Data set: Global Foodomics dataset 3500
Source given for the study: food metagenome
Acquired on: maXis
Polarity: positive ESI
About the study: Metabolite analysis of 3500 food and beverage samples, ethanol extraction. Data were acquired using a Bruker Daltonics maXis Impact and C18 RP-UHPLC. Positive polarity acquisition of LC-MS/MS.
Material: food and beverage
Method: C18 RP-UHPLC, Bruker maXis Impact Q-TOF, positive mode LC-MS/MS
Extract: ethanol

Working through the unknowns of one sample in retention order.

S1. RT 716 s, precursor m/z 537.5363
# Abundant (> 50 %)
282.2798 [C18H36NO+]
# Less abundant (15–50 %)
281.2943 [C18H37N2+] / 283.2815 / 299.3067 [C18H39N2O+]
# Low abundance (≤ 15 %)
300.3096 / 537.5314 [C34H69N2O2+ (precursor)]
Call: [M+H]+ of C34H68N2O2; a weak lead is N-[2-(hexadecanoylamino)ethyl]hexadecanamide, CCCCCCCCCCCCCCCC(=O)NCCNC(=O)CCCCCCCCCCCCCCC or something close to it. Likely class: Fatty Acyls. (p = 0.68).
Chance of each structure for C34H68N2O2 [M+H]+: N-[2-(hexadecanoylamino)ethyl]hexadecanamide, CCCCCCCCCCCCCCCC(=O)NCCNC(=O)CCCCCCCCCCCCCCC (68%) | not listed (32%)

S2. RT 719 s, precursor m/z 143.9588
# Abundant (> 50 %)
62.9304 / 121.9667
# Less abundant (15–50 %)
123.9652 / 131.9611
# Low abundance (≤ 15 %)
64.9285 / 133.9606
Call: Likely inorganic or metal-containing ion. (p = 0.80)

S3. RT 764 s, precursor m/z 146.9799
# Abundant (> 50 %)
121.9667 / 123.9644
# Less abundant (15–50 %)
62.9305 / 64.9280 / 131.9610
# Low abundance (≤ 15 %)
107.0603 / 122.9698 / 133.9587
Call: Likely inorganic or metal-containing ion. (p = 0.80)

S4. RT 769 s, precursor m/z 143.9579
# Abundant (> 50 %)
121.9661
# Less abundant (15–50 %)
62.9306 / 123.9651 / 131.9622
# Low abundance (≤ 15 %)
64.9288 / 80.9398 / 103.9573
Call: Likely inorganic or metal-containing ion. (p = 0.80)

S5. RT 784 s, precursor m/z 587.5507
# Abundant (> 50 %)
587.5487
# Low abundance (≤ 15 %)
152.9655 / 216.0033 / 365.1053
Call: Composition C36H72N2NaO2+; not identified further. This ion alone may not settle the call.

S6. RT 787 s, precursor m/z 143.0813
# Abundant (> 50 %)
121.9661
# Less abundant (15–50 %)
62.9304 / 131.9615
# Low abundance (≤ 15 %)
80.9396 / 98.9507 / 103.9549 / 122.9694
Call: Best ion formula, uncertain: C6H11N2O2+. Much of the strong signal is not assigned to this ion.

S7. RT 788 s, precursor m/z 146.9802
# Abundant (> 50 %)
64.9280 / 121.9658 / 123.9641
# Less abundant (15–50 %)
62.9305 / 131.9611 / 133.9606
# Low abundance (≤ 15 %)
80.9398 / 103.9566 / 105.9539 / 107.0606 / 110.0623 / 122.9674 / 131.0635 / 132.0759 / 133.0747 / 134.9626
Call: Likely inorganic or metal-containing ion. (p = 0.80)

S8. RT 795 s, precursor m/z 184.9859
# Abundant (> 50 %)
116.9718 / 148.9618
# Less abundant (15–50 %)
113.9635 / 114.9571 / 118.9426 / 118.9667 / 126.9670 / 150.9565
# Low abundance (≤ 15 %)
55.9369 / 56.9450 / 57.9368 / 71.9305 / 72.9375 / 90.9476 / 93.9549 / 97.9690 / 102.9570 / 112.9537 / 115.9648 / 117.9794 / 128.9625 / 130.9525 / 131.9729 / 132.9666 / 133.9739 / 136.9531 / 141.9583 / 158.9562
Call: Likely inorganic or metal-containing ion. (p = 0.80)

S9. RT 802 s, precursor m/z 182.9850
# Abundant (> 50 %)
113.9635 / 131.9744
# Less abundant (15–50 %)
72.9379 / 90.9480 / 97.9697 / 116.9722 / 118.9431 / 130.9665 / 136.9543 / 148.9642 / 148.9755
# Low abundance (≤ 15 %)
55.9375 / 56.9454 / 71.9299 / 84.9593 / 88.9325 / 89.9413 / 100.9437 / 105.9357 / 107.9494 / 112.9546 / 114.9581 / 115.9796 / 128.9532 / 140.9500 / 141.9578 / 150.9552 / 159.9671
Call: Likely inorganic or metal-containing ion. (p = 0.80)
